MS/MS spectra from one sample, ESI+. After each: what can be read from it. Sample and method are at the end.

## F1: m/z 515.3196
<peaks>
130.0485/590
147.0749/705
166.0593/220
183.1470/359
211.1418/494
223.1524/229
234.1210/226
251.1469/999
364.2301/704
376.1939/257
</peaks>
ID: Fragments with one fitting formula: 147.0749 C5H11N2O3+. Elutes at 272 s.

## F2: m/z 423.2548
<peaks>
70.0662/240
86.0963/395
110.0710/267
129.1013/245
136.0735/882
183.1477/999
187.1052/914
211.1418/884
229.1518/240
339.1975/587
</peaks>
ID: Fragments with one fitting formula: 86.0963 C5H12N+, 70.0662 C4H8N+. Elutes at 272 s.

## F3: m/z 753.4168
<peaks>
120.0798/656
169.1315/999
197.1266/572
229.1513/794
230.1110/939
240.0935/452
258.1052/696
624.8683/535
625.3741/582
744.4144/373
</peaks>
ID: Unknown. Elutes at 273 s.

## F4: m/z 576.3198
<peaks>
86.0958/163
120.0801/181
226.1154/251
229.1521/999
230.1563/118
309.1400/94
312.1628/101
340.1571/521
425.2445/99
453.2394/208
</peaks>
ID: Fragments with one fitting formula: 86.0958 C5H12N+. Elutes at 273 s.

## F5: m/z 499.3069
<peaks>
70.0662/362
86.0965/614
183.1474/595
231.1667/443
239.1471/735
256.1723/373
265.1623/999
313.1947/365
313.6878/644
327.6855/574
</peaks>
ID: Fragments with one fitting formula: 86.0965 C5H12N+, 70.0662 C4H8N+. Elutes at 274 s.

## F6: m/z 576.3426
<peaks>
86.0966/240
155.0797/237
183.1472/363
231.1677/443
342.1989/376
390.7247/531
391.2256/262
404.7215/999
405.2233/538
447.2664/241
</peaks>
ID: Fragments with one fitting formula: 86.0966 C5H12N+. Elutes at 275 s.

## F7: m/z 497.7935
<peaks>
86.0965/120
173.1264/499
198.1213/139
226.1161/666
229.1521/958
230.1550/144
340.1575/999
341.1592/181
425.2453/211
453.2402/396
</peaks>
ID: Fragments with one fitting formula: 86.0965 C5H12N+. Elutes at 275 s.

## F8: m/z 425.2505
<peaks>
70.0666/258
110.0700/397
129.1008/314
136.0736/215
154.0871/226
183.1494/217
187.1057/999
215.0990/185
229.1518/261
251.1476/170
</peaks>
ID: Fragments with one fitting formula: 70.0666 C4H8N+. Elutes at 276 s.

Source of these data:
Source given for the study: food metagenome
Instrument: maXis
Preparation in this study: Ethanol extraction of food samples; C18 reversed-phase UHPLC, Bruker maXis Impact QTOF, positive-mode data-dependent LC-MS/MS.
Method: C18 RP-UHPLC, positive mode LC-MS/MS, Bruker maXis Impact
Material: Cheese_goat_soft_not_bloomy
Extract: ethanol
Food description: herbed goat cheese
Title: GFOP - Food - Plate22 grain complex
